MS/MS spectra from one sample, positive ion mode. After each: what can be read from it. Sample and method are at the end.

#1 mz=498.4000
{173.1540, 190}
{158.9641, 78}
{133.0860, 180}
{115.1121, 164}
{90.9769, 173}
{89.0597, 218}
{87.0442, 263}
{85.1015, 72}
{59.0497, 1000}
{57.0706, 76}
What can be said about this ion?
Ion C25H56NO8+, likely [M+NH4]+ of C25H52O8; structure open. Likely class: Organooxygen compounds. It comes off at 253 s.

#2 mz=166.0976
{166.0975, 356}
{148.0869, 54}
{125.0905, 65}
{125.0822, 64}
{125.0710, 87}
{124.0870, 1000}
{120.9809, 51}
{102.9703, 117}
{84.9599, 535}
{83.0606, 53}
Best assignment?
Assigned ions: 148.0869 C8H10N3+, 125.0710 C6H9N2O+, 124.0870 C6H10N3+. Ion formula probably C8H12N3O+. It comes off at 256 s.
Possible structures for C8H11N3O [M+H]+ (probability): N-(4,6-dimethylpyrimidin-2-yl)acetamide, CC(=O)Nc1nc(C)cc(C)n1 (4%); 1-(4,6-dimethyl-1,3,5-triazin-2-yl)propan-2-one, CC(=O)Cc1nc(C)nc(C)n1 (3%); N-(2,6-dimethylpyrimidin-4-yl)acetamide, CC(=O)Nc1cc(C)nc(C)n1 (in silico) (3%); not listed (90%)

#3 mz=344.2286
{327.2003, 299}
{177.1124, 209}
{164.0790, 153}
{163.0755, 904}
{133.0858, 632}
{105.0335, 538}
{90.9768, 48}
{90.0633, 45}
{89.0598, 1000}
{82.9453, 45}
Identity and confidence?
Peaks explained: 163.0755 C10H11O2+, 89.0598 C4H9O2+. [M+NH4]+ of C14H30O8, probably heptaethylene glycol, OCCOCCOCCOCCOCCOCCOCCO. Likely class: Organooxygen compounds. It comes off at 245 s.
Possible structures for C14H30O8 [M+NH4]+ (probability): heptaethylene glycol, OCCOCCOCCOCCOCCOCCOCCO (89%); not listed (11%)

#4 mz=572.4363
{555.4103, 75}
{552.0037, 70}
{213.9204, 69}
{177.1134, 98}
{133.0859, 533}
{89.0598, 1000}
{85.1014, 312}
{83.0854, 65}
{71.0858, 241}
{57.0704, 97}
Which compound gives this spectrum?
[M+NH4]+ of C28H58O10; a weak lead is CCCCCCCCCCOCCOCCOCCOCCOCCOCCOCCOCCOCCO or something close to it. Likely class: Organooxygen compounds. It comes off at 242 s.
Possible structures for C28H58O10 [M+NH4]+ (probability): CCCCCCCCCCOCCOCCOCCOCCOCCOCCOCCOCCOCCO (52%); CC(C)CCCCCCCOCCOCCOCCOCCOCCOCCOCCOCCOCCO (4%); not listed (44%)

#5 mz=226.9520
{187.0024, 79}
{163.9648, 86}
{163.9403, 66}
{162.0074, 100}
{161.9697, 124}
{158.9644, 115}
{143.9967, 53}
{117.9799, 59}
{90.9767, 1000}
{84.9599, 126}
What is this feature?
Likely inorganic or metal-containing ion. It comes off at 246 s.

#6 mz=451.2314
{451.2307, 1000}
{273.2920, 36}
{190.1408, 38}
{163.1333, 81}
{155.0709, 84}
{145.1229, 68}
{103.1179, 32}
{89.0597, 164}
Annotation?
[M+Na]+ of C22H36O8; best candidate, uncertain: CC1(C)COC(=O)CCCCC(=O)OCC(C)(C)COC(=O)CCCCC(=O)OC1. Another ion of the same compound would help confirm this. It comes off at 248 s.

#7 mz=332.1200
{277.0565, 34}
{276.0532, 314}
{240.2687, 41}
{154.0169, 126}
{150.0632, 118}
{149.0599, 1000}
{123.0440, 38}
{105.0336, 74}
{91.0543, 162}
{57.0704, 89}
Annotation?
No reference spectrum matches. No formula scored well. By mass alone: 91.0543 C7H7+, 57.0704 C4H9+. It comes off at 237 s.

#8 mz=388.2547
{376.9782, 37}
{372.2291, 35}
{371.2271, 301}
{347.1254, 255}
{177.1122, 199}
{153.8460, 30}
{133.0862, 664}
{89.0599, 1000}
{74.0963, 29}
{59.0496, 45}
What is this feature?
Peaks explained: 371.2271 C16H35O9+, 177.1122 C8H17O4+, 133.0862 C6H13O3+, 89.0599 C4H9O2+, 59.0496 C3H7O+. [M+NH4]+ of C16H34O9, probably Octaethylene glycol, OCCOCCOCCOCCOCCOCCOCCOCCO. Likely class: Organooxygen compounds. It comes off at 248 s.
Possible structures for C16H34O9 [M+NH4]+ (probability): Octaethylene glycol, OCCOCCOCCOCCOCCOCCOCCOCCO (88%); not listed (12%)

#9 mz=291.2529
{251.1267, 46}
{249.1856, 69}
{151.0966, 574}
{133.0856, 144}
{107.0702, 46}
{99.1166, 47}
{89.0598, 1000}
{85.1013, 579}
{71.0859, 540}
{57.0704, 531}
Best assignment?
Assigned ions: 151.0966 C6H15O4+, 85.1013 C6H13+. [M+H]+ of C16H34O4; a weak lead is 2-[2-(2-decoxyethoxy)ethoxy]ethanol, CCCCCCCCCCOCCOCCOCCO or something close to it. Likely class: Organooxygen compounds. It comes off at 242 s.
Possible structures for C16H34O4 [M+H]+ (probability): 2-[2-(2-decoxyethoxy)ethoxy]ethanol, CCCCCCCCCCOCCOCCOCCO (53%); 2-[2-(2-decan-2-yloxyethoxy)ethoxy]ethanol, CCCCCCCCC(C)OCCOCCOCCO (4%); not listed (43%)

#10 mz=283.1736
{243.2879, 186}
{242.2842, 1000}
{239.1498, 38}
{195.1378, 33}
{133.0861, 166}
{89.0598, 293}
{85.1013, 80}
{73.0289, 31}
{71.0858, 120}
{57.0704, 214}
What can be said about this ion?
Ion formula probably C12H27O7+. This scan alone may not settle the call. Much of the strong signal is not assigned to this ion. It comes off at 239 s.

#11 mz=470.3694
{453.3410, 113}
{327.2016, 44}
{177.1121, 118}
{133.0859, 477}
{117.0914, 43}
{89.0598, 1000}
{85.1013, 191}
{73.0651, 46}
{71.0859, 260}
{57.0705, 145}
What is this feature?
[M+NH4]+ of C23H48O8; a weak lead is CCCCCCCCCOCCOCCOCCOCCOCCOCCOCCO or something close to it. Likely class: Organooxygen compounds. It comes off at 235 s.
Possible structures for C23H48O8 [M+NH4]+ (probability): CCCCCCCCCOCCOCCOCCOCCOCCOCCOCCO (41%); CCC(C)CCCCCOCCOCCOCCOCCOCCOCCOCCO (in silico) (3%); CC(C)CCCCCCOCCOCCOCCOCCOCCOCCOCCO (in silico) (3%); not listed (53%)

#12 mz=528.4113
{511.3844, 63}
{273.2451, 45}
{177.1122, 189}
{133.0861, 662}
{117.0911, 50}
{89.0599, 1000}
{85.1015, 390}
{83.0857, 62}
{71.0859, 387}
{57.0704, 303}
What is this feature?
Main product ions: 133.0861 C6H13O3+, 89.0599 C4H9O2+. Likely CCCCCCCCCCOCCOCCOCCOCCOCCOCCOCCOCCO or a close isomer (C26H54O9, [M+NH4]+). Likely class: Organooxygen compounds. It comes off at 241 s.
Possible structures for C26H54O9 [M+NH4]+ (probability): CCCCCCCCCCOCCOCCOCCOCCOCCOCCOCCOCCO (71%); not listed (29%)

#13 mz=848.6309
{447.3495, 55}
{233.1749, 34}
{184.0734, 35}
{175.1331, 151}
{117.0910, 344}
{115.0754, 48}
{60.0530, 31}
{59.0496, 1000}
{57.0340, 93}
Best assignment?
Main product ions: 117.0910 C6H13O2+, 59.0496 C3H7O+. [M+NH4]+ of C42H86O15, probably CC(O)COC(C)COC(C)COC(C)COC(C)COC(C)COC(C)COC(C)COC(C)COC(C)COC(C)COC(C)COC(C)COC(C)CO. Likely class: Organooxygen compounds. It comes off at 254 s.
Possible structures for C42H86O15 [M+NH4]+ (probability): CC(O)COC(C)COC(C)COC(C)COC(C)COC(C)COC(C)COC(C)COC(C)COC(C)COC(C)COC(C)COC(C)COC(C)CO (77%); not listed (23%)

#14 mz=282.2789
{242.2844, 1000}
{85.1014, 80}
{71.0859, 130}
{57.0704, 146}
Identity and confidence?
Ion C18H36NO+, likely [M+H]+ of C18H35NO; structure open. This scan alone may not settle the call. It comes off at 250 s.

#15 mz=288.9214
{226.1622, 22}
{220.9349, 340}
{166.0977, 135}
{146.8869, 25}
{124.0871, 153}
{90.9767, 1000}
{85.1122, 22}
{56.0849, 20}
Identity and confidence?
Likely inorganic or metal-containing ion. It comes off at 241 s.

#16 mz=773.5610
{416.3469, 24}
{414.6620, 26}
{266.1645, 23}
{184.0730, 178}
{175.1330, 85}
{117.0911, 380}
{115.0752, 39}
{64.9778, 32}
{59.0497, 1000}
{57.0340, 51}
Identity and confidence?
Peaks explained: 175.1330 C9H19O3+, 117.0911 C6H13O2+, 59.0497 C3H7O+, 57.0340 C3H5O+. [M+H]+ of C39H80O14, probably CC(O)COC(C)COC(C)COC(C)COC(C)COC(C)COC(C)COC(C)COC(C)COC(C)COC(C)COC(C)COC(C)CO. Likely class: Organooxygen compounds. It comes off at 244 s.
Possible structures for C39H80O14 [M+H]+ (probability): CC(O)COC(C)COC(C)COC(C)COC(C)COC(C)COC(C)COC(C)COC(C)COC(C)COC(C)COC(C)COC(C)CO (75%); not listed (25%)

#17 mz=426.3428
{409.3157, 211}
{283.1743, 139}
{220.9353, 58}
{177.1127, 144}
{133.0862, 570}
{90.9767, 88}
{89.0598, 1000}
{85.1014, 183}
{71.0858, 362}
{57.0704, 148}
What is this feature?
Fragment formulas: 409.3157 C21H45O7+, 133.0862 C6H13O3+, 89.0598 C4H9O2+, 71.0858 C5H11+. [M+NH4]+ of C21H44O7; a weak lead is CCCCCCCCCOCCOCCOCCOCCOCCOCCO or something close to it. Likely class: Organooxygen compounds. It comes off at 236 s.
Possible structures for C21H44O7 [M+NH4]+ (probability): CCCCCCCCCOCCOCCOCCOCCOCCOCCO (37%); CC(C)CCCCCCOCCOCCOCCOCCOCCOCCO (in silico) (4%); not listed (59%)

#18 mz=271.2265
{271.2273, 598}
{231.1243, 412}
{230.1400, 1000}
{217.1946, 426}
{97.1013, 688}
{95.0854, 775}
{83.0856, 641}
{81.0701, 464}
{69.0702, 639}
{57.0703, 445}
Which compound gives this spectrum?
Peaks explained: 97.1013 C7H13+, 95.0854 C7H11+, 83.0856 C6H11+, 81.0701 C6H9+, 69.0702 C5H9+, 57.0703 C4H9+. Ion formula C16H31O3+; adduct and structure open. It comes off at 250 s.

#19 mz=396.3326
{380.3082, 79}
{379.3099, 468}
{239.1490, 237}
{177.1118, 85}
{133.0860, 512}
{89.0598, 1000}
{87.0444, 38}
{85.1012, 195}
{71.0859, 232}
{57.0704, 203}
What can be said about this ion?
Peaks explained: 133.0860 C6H13O3+, 89.0598 C4H9O2+. [M+NH4]+ of C20H42O6; a weak lead is 2-[2-[2-[2-(2-decoxyethoxy)ethoxy]ethoxy]ethoxy]ethanol, CCCCCCCCCCOCCOCCOCCOCCOCCO or something close to it. Likely class: Organooxygen compounds. It comes off at 250 s.
Possible structures for C20H42O6 [M+NH4]+ (probability): 2-[2-[2-[2-(2-decoxyethoxy)ethoxy]ethoxy]ethoxy]ethanol, CCCCCCCCCCOCCOCCOCCOCCOCCO (52%); CCCCC(C)CCCCOCCOCCOCCOCCOCCO (6%); CCCCCCC(C)CCOCCOCCOCCOCCOCCO (5%); CC(C)CCCCCCCOCCOCCOCCOCCOCCO (4%); CCCCCC(C)CCCOCCOCCOCCOCCOCCO (4%); not listed (29%)

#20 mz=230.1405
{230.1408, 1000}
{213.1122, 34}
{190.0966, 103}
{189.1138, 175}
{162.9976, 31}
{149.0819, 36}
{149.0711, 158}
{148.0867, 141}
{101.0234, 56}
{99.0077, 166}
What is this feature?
Ion formula probably C12H16N5+. This scan alone may not settle the call. It comes off at 244 s.

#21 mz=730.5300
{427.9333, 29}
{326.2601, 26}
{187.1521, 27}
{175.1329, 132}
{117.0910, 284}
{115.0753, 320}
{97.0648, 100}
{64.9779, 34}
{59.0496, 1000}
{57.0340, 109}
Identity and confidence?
Peaks explained: 175.1329 C9H19O3+, 117.0910 C6H13O2+, 115.0753 C6H11O2+, 59.0496 C3H7O+. Ion formula probably C36H76NO13+. It comes off at 240 s.
Possible structures for C36H72O13 [M+NH4]+ (probability): CC(O)COC(C)COC(C)COC(C)COC(C)COC(C)COC(C)COC(C)COC(C)COC(C)COC(C)COCC1CO1 (in silico) (12%); not listed (88%)

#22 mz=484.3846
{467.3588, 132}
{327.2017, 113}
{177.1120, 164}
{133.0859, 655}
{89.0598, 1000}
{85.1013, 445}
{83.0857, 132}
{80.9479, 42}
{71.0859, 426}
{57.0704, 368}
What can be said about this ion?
[M+NH4]+ of C24H50O8; a weak lead is CCCCCCCCCCOCCOCCOCCOCCOCCOCCOCCO or something close to it. Likely class: Organooxygen compounds. It comes off at 241 s.
Possible structures for C24H50O8 [M+NH4]+ (probability): CCCCCCCCCCOCCOCCOCCOCCOCCOCCOCCO (67%); not listed (33%)

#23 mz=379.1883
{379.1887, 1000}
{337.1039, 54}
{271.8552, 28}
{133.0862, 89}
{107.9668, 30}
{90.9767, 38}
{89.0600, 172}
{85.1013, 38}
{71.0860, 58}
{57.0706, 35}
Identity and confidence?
Fragments: 85.1013 C6H13+, 71.0860 C5H11+. Ion formula probably C22H28NaO4+. It comes off at 243 s.

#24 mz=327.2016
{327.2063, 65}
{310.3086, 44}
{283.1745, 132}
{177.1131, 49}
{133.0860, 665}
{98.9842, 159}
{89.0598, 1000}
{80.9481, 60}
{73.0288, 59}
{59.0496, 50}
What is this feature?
Main product ions: 283.1745 C12H27O7+, 133.0860 C6H13O3+, 89.0598 C4H9O2+, 73.0288 C3H5O2+. [M+H]+ of C14H30O8; best candidate, uncertain: heptaethylene glycol, OCCOCCOCCOCCOCCOCCOCCO. Likely class: Organooxygen compounds. It comes off at 236 s.
Possible structures for C14H30O8 [M+H]+ (probability): heptaethylene glycol, OCCOCCOCCOCCOCCOCCOCCO (58%); not listed (42%)

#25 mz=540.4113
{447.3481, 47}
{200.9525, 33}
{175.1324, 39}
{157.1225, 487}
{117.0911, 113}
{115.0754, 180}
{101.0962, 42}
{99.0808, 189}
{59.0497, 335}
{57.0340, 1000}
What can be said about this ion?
Fragments: 157.1225 C9H17O2+, 117.0911 C6H13O2+, 115.0754 C6H11O2+, 99.0808 C6H11O+, 59.0497 C3H7O+, 57.0340 C3H5O+. Ion C27H58NO9+, likely [M+NH4]+ of C27H54O9; structure open. Likely class: Organooxygen compounds. It comes off at 239 s.
Possible structures for C27H54O9 [M+NH4]+ (probability): C=CCOCC(C)OCC(C)OCC(C)OCC(C)OCC(C)OCC(C)OCC(C)OCC(C)O (in silico) (19%); C=CCOC(C)COC(C)COC(C)COC(C)COC(C)COC(C)COC(C)COC(C)CO (in silico) (3%); not listed (78%)

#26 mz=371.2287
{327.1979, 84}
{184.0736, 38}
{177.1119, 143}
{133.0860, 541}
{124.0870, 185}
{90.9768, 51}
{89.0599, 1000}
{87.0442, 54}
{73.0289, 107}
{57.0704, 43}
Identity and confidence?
Main product ions: 177.1119 C8H17O4+, 133.0860 C6H13O3+, 89.0599 C4H9O2+, 87.0442 C4H7O2+, 73.0289 C3H5O2+, 57.0704 C4H9+. [M+H]+ of C16H34O9; best candidate, uncertain: Octaethylene glycol, OCCOCCOCCOCCOCCOCCOCCOCCO. It comes off at 234 s.
Possible structures for C16H34O9 [M+H]+ (probability): Octaethylene glycol, OCCOCCOCCOCCOCCOCCOCCOCCO (65%); not listed (35%)

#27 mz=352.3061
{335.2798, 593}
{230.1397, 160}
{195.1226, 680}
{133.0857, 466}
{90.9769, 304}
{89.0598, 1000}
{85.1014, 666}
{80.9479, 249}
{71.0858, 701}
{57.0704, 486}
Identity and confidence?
Peaks explained: 335.2798 C18H39O5+, 195.1226 C8H19O5+, 85.1014 C6H13+, 71.0858 C5H11+, 57.0704 C4H9+. [M+NH4]+ of C18H38O5; a weak lead is 2-[2-[2-(2-decoxyethoxy)ethoxy]ethoxy]ethanol, CCCCCCCCCCOCCOCCOCCOCCO or something close to it. Likely class: Organooxygen compounds. It comes off at 239 s.
Possible structures for C18H38O5 [M+NH4]+ (probability): 2-[2-[2-(2-decoxyethoxy)ethoxy]ethoxy]ethanol, CCCCCCCCCCOCCOCCOCCOCCO (61%); 2-[2-[2-[2-(8-methylnonoxy)ethoxy]ethoxy]ethoxy]ethanol, CC(C)CCCCCCCOCCOCCOCCOCCO (7%); not listed (32%)

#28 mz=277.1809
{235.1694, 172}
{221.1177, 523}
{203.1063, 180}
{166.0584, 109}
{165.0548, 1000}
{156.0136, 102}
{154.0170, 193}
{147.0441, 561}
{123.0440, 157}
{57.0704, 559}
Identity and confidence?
Assigned ions: 235.1694 C15H23O2+, 221.1177 C13H17O3+, 203.1063 C13H15O2+, 165.0548 C9H9O3+, 147.0441 C9H7O2+, 57.0704 C4H9+. [M+H]+ of C17H24O3; best candidate, uncertain: 3,5-Di-tert-butyl-4-hydroxycinnamic acid, (E)-, CC(C)(C)c1cc(C=CC(=O)O)cc(C(C)(C)C)c1O. Likely class: Cinnamic acids and derivatives. It comes off at 237 s.
Possible structures for C17H24O3 [M+H]+ (probability): 3,5-Di-tert-butyl-4-hydroxycinnamic acid, (E)-, CC(C)(C)c1cc(C=CC(=O)O)cc(C(C)(C)C)c1O (70%); 6,8-ditert-butyl-2-hydroxy-2,3-dihydrochromen-4-one, CC(C)(C)c1cc2c(c(C(C)(C)C)c1)OC(O)CC2=O (4%); not listed (26%)

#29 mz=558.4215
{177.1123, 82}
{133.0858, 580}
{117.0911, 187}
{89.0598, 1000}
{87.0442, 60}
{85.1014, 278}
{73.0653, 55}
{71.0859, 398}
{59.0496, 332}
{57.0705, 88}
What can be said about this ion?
Main product ions: 133.0858 C6H13O3+, 117.0911 C6H13O2+, 89.0598 C4H9O2+, 85.1014 C6H13+, 71.0859 C5H11+, 59.0496 C3H7O+. [M+NH4]+ of C27H56O10; a weak lead is CCCCCCCCCOCCOCCOCCOCCOCCOCCOCCOCCOCCO or something close to it. Likely class: Organooxygen compounds. It comes off at 235 s.
Possible structures for C27H56O10 [M+NH4]+ (probability): CCCCCCCCCOCCOCCOCCOCCOCCOCCOCCOCCOCCO (12%); not listed (88%)

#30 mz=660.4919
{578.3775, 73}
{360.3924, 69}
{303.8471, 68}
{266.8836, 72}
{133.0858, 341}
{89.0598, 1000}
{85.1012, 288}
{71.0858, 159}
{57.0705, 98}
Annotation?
Fragment formulas: 133.0858 C6H13O3+, 89.0598 C4H9O2+, 85.1012 C6H13+, 71.0858 C5H11+. [M+NH4]+ of C32H66O12; a weak lead is CCCCCCCCCCOCCOCCOCCOCCOCCOCCOCCOCCOCCOCCOCCO or something close to it. Likely class: Organooxygen compounds. It comes off at 248 s.
Possible structures for C32H66O12 [M+NH4]+ (probability): CCCCCCCCCCOCCOCCOCCOCCOCCOCCOCCOCCOCCOCCOCCO (58%); not listed (42%)

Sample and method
Acquired on: Q Exactive
Sample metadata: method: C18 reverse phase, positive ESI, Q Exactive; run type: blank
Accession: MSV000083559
